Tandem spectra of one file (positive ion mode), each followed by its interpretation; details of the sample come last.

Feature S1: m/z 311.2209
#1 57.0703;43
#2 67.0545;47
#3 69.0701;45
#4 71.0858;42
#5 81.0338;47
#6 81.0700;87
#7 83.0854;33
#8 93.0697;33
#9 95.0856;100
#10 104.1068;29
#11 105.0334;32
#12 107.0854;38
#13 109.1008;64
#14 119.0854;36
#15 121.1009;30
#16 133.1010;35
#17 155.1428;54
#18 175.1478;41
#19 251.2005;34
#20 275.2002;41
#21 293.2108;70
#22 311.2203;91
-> Neutral losses: H2O to 293.2108, 2 H2O to 275.2002, C2H4O2 to 251.2005. Small ions: 155.1428 C10H19O+, 133.1010 C10H13+, 121.1009 C9H13+, 119.0854 C9H11+, 109.1008 C8H13+, 107.0854 C8H11+, 104.1068 C5H14NO+, 95.0856 C7H11+, 93.0697 C7H9+, 83.0854 C6H11+, 81.0700 C6H9+, 81.0338 C5H5O+, 71.0858 C5H11+, 69.0701 C5H9+, 67.0545 C5H7+, 57.0703 C4H9+. Retention time: 5.8 min.

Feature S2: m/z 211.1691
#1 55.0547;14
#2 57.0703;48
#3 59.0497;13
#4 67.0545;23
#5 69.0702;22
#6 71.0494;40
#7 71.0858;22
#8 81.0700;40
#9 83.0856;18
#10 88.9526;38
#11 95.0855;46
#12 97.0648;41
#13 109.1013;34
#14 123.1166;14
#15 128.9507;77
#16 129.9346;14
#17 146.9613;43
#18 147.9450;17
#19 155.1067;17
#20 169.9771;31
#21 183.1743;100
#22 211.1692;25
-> Tentative composition C13H23O2+. Retention time: 5.7 min.
Fragment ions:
  211.1692 C13H23O2+ (precursor)
  183.1743 C12H23O+ loss of CO
  155.1067 C9H15O2+ loss of C4H8
  123.1166 C9H15+ loss of C4H8O2
  109.1013 C8H13+
  97.0648 C6H9O+
  95.0855 C7H11+
  83.0856 C6H11+
  81.0700 C6H9+
  71.0858 C5H11+
  71.0494 C4H7O+
  69.0702 C5H9+
  67.0545 C5H7+
  59.0497 C3H7O+
  57.0703 C4H9+
  55.0547 C4H7+

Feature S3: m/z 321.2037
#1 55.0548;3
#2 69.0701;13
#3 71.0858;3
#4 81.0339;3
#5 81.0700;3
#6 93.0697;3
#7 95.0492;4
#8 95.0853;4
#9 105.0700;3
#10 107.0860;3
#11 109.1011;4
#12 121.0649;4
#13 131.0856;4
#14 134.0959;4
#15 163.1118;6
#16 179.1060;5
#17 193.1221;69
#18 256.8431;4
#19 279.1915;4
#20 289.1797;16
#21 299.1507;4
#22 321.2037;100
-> Tentative composition C17H30NaO4+. Another ion of the same compound would help confirm this. Retention time: 5.6 min.
Fragment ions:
  321.2037 C17H30NaO4+ (precursor)
  193.1221 C12H17O2+
  179.1060 C11H15O2+
  163.1118 C11H15O+
  131.0856 C10H11+
  121.0649 C8H9O+
  109.1011 C8H13+
  107.0860 C8H11+
  105.0700 C8H9+
  95.0853 C7H11+
  95.0492 C6H7O+
  93.0697 C7H9+
  81.0700 C6H9+
  81.0339 C5H5O+
  71.0858 C5H11+
  69.0701 C5H9+
  55.0548 C4H7+

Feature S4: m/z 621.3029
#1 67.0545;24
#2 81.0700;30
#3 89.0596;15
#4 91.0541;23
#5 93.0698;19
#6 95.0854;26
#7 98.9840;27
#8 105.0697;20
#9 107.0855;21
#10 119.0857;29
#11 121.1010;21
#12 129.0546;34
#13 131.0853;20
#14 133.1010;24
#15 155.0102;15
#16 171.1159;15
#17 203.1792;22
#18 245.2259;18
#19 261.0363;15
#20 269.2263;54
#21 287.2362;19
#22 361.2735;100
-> Tentatively the lipid LPI 20:4 (C29H49O12P, [M+H]+). Retention time: 5.8 min.
Fragment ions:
  361.2735 C23H37O3+
  287.2362 C20H31O+
  269.2263 C20H29+
  261.0363 C6H14O9P+
  245.2259 C18H29+
  203.1792 C15H23+
  171.1159 C13H15+
  155.0102 C3H8O5P+
  133.1010 C10H13+
  131.0853 C10H11+
  129.0546 C6H9O3+
  121.1010 C9H13+
  119.0857 C9H11+
  107.0855 C8H11+
  105.0697 C8H9+
  98.9840 H4O4P+
  95.0854 C7H11+
  93.0698 C7H9+
  91.0541 C7H7+
  89.0596 C4H9O2+
  81.0700 C6H9+
  67.0545 C5H7+

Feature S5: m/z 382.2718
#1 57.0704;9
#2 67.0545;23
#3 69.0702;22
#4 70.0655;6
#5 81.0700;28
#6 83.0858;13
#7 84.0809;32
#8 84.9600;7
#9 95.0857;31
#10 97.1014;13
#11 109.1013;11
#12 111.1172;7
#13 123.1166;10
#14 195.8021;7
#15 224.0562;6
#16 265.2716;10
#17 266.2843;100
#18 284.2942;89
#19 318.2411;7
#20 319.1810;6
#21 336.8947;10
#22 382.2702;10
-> Probably SPBP 18:0;O2, C18H40NO5P, as [M+H]+. Retention time: 5.7 min.
Fragment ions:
  382.2702 C18H41NO5P+ (precursor)
  284.2942 C18H38NO+ loss of H3PO4
  123.1166 C9H15+
  111.1172 C8H15+
  109.1013 C8H13+
  97.1014 C7H13+
  95.0857 C7H11+
  84.0809 C5H10N+
  83.0858 C6H11+
  81.0700 C6H9+
  70.0655 C4H8N+
  69.0702 C5H9+
  67.0545 C5H7+
  57.0704 C4H9+

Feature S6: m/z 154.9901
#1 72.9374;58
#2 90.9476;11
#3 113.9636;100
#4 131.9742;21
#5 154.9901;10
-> Likely inorganic or metal-containing ion. Retention time: 5.7 min.

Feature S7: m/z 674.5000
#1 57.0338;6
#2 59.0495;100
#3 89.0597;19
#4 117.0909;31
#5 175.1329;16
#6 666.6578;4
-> Small ions: 117.0909 C6H13O2+, 89.0597 C4H9O2+, 59.0495 C3H7O+, 57.0338 C3H5O+. Ranked ion formulas (unconfirmed): C40H68NO7+, score 0.24. Retention time: 5.7 min.

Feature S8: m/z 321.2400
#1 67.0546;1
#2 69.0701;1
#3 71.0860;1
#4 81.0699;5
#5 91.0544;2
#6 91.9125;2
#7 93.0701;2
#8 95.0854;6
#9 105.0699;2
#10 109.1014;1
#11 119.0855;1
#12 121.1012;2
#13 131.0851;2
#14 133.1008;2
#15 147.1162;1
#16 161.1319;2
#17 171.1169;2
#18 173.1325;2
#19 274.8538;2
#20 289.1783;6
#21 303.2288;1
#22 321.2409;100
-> Tentative composition C18H34NaO3+. Retention time: 5.7 min.
Fragment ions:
  321.2409 C18H34NaO3+ (precursor)
  303.2288 C18H32NaO2+ loss of H2O
  173.1325 C13H17+
  161.1319 C12H17+
  147.1162 C11H15+
  133.1008 C10H13+
  131.0851 C10H11+
  121.1012 C9H13+
  119.0855 C9H11+
  109.1014 C8H13+
  105.0699 C8H9+
  95.0854 C7H11+
  93.0701 C7H9+
  91.0544 C7H7+
  81.0699 C6H9+
  71.0860 C5H11+
  69.0701 C5H9+
  67.0546 C5H7+

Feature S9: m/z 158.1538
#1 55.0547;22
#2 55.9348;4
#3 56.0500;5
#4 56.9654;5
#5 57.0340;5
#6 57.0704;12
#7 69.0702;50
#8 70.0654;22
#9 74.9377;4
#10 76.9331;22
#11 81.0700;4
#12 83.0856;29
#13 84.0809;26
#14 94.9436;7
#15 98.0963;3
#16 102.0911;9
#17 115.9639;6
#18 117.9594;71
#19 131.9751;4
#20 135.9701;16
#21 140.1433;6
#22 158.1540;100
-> Likely formula C9H19NO ([M+H]+, ion C9H20NO+). Retention time: 5.7 min.
Fragment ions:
  158.1540 C9H20NO+ (precursor)
  140.1433 C9H18N+ loss of H2O
  102.0911 C5H12NO+ loss of C4H8
  98.0963 C6H12N+ loss of C3H8O
  84.0809 C5H10N+ loss of C4H10O
  83.0856 C6H11+ loss of C3H9NO
  81.0700 C6H9+ loss of C3H11NO
  70.0654 C4H8N+ loss of C5H12O
  69.0702 C5H9+ loss of C4H11NO
  57.0704 C4H9+
  57.0340 C3H5O+
  56.0500 C3H6N+
  55.0547 C4H7+

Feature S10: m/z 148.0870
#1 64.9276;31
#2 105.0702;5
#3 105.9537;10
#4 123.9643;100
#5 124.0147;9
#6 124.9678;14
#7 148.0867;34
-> Tentative composition C8H10N3+. The call may need more than this one scan. Much of the strong signal is not assigned to this ion. Retention time: 5.7 min.

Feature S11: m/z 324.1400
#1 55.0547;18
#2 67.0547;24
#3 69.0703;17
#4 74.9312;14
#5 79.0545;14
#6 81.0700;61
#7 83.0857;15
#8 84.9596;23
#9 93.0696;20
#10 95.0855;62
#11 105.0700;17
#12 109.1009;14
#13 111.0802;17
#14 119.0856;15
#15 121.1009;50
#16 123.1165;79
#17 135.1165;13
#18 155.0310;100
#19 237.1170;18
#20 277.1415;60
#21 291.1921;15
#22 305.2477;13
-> Likely formula C14H23NO6 ([M+Na]+, ion C14H23NNaO6+). Retention time: 5.6 min.
Fragment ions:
  155.0310 C5H8NaO4+
  135.1165 C10H15+
  123.1165 C9H15+
  121.1009 C9H13+
  119.0856 C9H11+
  111.0802 C7H11O+
  109.1009 C8H13+
  105.0700 C8H9+
  95.0855 C7H11+
  93.0696 C7H9+
  83.0857 C6H11+
  81.0700 C6H9+
  79.0545 C6H7+
  69.0703 C5H9+
  67.0547 C5H7+
  55.0547 C4H7+

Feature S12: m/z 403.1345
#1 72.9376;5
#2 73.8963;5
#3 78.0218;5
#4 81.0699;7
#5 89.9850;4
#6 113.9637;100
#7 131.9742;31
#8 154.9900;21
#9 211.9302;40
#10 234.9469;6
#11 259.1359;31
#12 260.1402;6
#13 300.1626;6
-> Likely iron adduct ion: FeC16H31N2O4S+. Retention time: 5.8 min.

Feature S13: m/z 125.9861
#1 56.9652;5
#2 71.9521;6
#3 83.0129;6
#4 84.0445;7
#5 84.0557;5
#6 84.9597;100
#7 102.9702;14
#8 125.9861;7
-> Likely calcium adduct ion: CaC3H4NO2+. Retention time: 5.6 min.

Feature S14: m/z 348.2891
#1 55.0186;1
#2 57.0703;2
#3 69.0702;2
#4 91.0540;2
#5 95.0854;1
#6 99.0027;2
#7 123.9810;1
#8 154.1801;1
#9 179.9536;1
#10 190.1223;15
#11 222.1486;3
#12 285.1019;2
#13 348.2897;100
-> Tentative composition C22H38NO2+. Retention time: 5.6 min.
Fragment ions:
  348.2897 C22H38NO2+ (precursor)
  222.1486 C13H20NO2+
  190.1223 C12H16NO+
  95.0854 C7H11+
  91.0540 C7H7+
  69.0702 C5H9+
  57.0703 C4H9+
  55.0186 C3H3O+

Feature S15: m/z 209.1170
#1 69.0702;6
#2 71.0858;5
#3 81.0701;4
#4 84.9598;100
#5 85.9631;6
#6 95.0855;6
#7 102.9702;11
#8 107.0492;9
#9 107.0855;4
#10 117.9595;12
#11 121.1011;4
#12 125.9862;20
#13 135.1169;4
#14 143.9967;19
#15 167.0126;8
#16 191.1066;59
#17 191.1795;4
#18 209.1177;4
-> Tentative composition C12H17O3+. Much of the strong signal is not assigned to this ion. Retention time: 5.7 min.

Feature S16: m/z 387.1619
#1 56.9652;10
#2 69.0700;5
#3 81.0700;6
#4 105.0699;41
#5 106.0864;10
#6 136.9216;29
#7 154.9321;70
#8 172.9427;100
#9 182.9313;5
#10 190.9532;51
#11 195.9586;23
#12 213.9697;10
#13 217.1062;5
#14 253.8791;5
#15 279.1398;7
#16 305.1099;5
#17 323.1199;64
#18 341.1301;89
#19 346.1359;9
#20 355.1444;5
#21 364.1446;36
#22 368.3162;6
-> Small ions: 106.0864 C4H12NO2+, 105.0699 C8H9+, 81.0700 C6H9+. Retention time: 5.8 min.

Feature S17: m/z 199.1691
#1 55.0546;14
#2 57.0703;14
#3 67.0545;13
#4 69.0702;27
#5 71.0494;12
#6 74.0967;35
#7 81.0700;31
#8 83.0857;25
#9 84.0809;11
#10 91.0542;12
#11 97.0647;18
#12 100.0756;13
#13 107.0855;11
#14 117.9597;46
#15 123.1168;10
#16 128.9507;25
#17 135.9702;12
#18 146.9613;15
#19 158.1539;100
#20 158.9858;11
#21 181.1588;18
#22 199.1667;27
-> Neutral losses: H2O to 181.1588. Small ions: 158.1539 C9H20NO+, 123.1168 C9H15+, 97.0647 C6H9O+, 83.0857 C6H11+, 81.0700 C6H9+, 71.0494 C4H7O+, 69.0702 C5H9+, 67.0545 C5H7+, 57.0703 C4H9+, 55.0546 C4H7+. Retention time: 5.7 min.

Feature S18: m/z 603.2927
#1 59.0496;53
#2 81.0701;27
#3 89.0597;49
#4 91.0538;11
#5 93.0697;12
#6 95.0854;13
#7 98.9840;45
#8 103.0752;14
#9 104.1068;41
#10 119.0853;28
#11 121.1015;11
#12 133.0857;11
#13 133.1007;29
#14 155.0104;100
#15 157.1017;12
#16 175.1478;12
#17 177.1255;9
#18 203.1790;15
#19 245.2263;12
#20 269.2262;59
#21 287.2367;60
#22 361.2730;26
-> Tentative composition C29H48O11P+. Retention time: 5.8 min.
Fragment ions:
  361.2730 C23H37O3+
  287.2367 C20H31O+
  269.2262 C20H29+
  245.2263 C18H29+
  203.1790 C15H23+
  175.1478 C13H19+
  157.1017 C12H13+
  155.0104 C3H8O5P+
  133.1007 C10H13+
  133.0857 C6H13O3+
  121.1015 C9H13+
  119.0853 C9H11+
  103.0752 C5H11O2+
  98.9840 H4O4P+
  95.0854 C7H11+
  93.0697 C7H9+
  91.0538 C7H7+
  89.0597 C4H9O2+
  81.0701 C6H9+
  59.0496 C3H7O+

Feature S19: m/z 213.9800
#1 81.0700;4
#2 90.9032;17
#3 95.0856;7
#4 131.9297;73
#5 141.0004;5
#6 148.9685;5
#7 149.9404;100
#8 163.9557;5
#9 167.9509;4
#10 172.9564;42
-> Likely inorganic or metal-containing ion. Retention time: 5.8 min.

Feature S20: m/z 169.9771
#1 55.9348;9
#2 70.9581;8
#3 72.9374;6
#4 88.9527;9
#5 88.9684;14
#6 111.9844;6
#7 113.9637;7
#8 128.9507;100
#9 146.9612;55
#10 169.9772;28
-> Likely inorganic or metal-containing ion. Retention time: 5.6 min.

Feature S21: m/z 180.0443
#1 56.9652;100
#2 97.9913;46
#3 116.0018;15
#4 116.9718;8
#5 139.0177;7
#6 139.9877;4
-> Likely calcium adduct ion: CaC6H10N3O+. Retention time: 5.7 min.

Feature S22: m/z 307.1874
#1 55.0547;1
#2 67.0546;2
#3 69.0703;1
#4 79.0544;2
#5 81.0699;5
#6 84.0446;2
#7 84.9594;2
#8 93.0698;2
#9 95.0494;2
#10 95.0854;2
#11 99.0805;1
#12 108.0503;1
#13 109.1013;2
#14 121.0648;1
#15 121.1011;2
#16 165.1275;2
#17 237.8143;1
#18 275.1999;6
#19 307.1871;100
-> Tentative composition C16H28NaO4+. Another ion of the same compound would help confirm this. Retention time: 5.6 min.
Fragment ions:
  307.1871 C16H28NaO4+ (precursor)
  165.1275 C11H17O+
  121.1011 C9H13+
  121.0648 C8H9O+
  109.1013 C8H13+
  99.0805 C6H11O+
  95.0854 C7H11+
  95.0494 C6H7O+
  93.0698 C7H9+
  81.0699 C6H9+
  79.0544 C6H7+
  69.0703 C5H9+
  67.0546 C5H7+
  55.0547 C4H7+

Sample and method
Source: Mus musculus
Acquired on: Q Exactive
Study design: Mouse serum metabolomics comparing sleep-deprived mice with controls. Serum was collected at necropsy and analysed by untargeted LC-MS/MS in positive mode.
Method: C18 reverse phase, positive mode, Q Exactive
Treatment: control (no sleep deprivation)
Material: serum
Extract: methanol-water (4:1)
Strain: C57BL/6N
Health: healthy
Study: ONR Primary - plasma
Accession: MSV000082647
